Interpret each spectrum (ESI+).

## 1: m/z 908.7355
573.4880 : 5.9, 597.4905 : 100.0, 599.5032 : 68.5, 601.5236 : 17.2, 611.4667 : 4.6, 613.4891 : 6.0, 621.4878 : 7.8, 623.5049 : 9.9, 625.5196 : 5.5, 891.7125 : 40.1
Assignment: Likely formula C57H94O7 ([M+NH4]+, ion C57H98NO7+). Class: Glycerolipids. RT = 562 s.
Fragment ions: 625.5196 C41H69O4+; 623.5049 C41H67O4+; 621.4878 C41H65O4+; 611.4667 C39H63O5+; 599.5032 C39H67O4+; 597.4905 C39H65O4+; 573.4880 C37H65O4+

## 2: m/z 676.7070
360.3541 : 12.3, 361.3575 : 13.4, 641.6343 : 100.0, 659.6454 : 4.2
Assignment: Likely inorganic or metal-containing ion. RT = 555 s

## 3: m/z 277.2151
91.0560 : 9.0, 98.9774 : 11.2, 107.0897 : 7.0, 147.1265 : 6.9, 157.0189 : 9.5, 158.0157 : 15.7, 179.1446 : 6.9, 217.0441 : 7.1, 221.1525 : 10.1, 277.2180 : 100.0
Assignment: Unknown. RT = 564 s

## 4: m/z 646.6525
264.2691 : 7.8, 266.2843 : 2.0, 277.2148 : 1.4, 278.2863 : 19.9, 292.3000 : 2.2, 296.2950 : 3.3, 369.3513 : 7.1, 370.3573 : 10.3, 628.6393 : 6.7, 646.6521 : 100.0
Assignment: Ion formula C43H84NO2+; adduct and structure open. RT = 542 s

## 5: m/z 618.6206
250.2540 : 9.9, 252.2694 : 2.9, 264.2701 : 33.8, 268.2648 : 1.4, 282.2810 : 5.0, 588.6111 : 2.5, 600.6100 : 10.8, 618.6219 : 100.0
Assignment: Ion formula C41H80NO2+; adduct and structure open. RT = 521 s

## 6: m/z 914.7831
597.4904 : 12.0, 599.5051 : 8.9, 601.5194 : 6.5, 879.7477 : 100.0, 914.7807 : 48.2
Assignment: Best ion formula, uncertain: C57H104NO7+. RT = 541 s.
Fragment ions: 914.7807 C57H104NO7+ (precursor); 879.7477 C57H99O6+ (loss of H2O + NH3); 601.5194 C39H69O4+; 599.5051 C39H67O4+; 597.4904 C39H65O4+

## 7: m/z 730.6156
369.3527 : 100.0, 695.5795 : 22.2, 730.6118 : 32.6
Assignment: Probably CE 22:6;O, C49H76O3, as [M+NH4]+. RT = 547 s.
Fragment ions: 730.6118 C49H80NO3+ (precursor); 695.5795 C49H75O2+ (loss of H2O + NH3); 369.3527 C27H45+

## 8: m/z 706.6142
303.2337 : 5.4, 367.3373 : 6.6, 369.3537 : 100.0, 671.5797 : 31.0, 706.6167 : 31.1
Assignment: Ion formula C47H80NO3+; adduct and structure open. RT = 553 s

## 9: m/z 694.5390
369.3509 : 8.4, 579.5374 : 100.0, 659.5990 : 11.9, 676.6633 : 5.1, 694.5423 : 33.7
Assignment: Best ion formula, uncertain: C37H77NO8P+. Another ion of the same compound would help confirm this. RT = 543 s

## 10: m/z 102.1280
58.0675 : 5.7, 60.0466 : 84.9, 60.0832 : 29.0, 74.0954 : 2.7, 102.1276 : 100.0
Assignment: Best ion formula, uncertain: C6H16N+. RT = 541 s

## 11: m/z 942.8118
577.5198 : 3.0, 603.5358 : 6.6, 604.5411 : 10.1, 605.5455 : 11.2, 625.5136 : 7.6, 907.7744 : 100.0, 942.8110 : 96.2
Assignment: Best ion formula, uncertain: C59H108NO7+. RT = 563 s.
Fragment ions: 942.8110 C59H108NO7+ (precursor); 907.7744 C59H103O6+ (loss of H2O + NH3); 604.5411 C39H72O4+•; 603.5358 C39H71O4+

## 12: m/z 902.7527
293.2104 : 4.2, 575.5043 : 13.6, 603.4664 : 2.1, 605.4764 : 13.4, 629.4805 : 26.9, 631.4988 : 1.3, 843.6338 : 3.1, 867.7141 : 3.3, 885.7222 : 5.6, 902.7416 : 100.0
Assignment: Best ion formula, uncertain: C55H100NO8+. RT = 523 s.
Fragment ions: 902.7416 C55H100NO8+ (precursor); 885.7222 C55H97O8+ (loss of NH3); 629.4805 C39H65O6+; 605.4764 C37H65O6+; 575.5043 C37H67O4+; 293.2104 C18H29O3+

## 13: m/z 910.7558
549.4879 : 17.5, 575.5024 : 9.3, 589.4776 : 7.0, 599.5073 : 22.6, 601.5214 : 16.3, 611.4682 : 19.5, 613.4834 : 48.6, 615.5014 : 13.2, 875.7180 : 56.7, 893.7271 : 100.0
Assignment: Likely formula C57H96O7 ([M+NH4]+, ion C57H100NO7+). Class: Glycerolipids. RT = 541 s.
Fragment ions: 893.7271 C57H97O7+ (loss of NH3); 615.5014 C39H67O5+; 613.4834 C39H65O5+; 611.4682 C39H63O5+; 575.5024 C37H67O4+; 549.4879 C35H65O4+

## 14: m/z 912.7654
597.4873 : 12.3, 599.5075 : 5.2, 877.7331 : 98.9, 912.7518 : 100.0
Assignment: Not annotated. RT = 528 s

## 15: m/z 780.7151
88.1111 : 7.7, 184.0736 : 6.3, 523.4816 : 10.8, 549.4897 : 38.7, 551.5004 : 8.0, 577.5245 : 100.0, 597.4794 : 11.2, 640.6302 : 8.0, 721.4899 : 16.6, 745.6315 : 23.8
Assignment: Ion formula C48H94NO6+; adduct and structure open. RT = 551 s

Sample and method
This injection: run type: pooled QC; method: reversed-phase LC-MS positive mode QTOF
Study: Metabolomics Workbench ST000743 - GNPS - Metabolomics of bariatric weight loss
